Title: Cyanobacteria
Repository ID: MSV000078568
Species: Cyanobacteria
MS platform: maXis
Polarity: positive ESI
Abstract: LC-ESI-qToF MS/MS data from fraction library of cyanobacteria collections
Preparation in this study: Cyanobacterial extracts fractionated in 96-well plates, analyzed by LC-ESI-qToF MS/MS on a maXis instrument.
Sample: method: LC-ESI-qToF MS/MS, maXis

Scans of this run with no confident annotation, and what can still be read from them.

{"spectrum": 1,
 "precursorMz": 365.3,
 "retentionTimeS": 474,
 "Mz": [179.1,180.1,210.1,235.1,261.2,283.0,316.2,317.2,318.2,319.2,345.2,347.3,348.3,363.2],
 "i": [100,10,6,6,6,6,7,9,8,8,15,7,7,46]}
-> Ion formula probably C27H41+. This scan alone may not settle the call.

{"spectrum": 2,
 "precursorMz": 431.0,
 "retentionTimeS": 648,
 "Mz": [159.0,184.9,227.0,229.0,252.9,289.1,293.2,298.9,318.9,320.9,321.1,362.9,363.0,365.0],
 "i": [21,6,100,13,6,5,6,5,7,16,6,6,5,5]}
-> Likely inorganic or metal-containing ion. Confidence 0.80.

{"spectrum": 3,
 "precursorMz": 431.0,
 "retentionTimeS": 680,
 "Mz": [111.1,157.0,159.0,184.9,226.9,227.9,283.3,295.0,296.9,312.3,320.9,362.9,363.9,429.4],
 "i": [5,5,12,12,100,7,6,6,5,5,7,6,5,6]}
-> Likely inorganic or metal-containing ion. Confidence 0.80.

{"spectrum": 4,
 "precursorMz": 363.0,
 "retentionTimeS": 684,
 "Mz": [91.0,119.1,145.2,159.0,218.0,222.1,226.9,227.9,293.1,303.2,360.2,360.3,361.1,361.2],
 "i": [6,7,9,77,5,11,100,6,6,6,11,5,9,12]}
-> Likely inorganic or metal-containing ion. Confidence 0.80.

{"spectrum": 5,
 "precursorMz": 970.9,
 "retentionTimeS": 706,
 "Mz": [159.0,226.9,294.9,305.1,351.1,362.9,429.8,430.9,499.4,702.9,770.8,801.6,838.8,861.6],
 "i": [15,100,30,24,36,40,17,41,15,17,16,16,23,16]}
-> Ion formula probably C62H116NO6+.

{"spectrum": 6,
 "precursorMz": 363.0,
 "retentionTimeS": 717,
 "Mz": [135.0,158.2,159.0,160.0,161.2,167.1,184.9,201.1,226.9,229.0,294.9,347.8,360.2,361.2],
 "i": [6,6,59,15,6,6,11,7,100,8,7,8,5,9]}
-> Likely inorganic or metal-containing ion. Confidence 0.80.

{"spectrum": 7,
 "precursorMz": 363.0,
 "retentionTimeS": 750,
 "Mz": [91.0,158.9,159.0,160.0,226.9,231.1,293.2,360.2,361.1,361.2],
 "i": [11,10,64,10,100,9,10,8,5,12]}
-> Likely inorganic or metal-containing ion. Confidence 0.80.
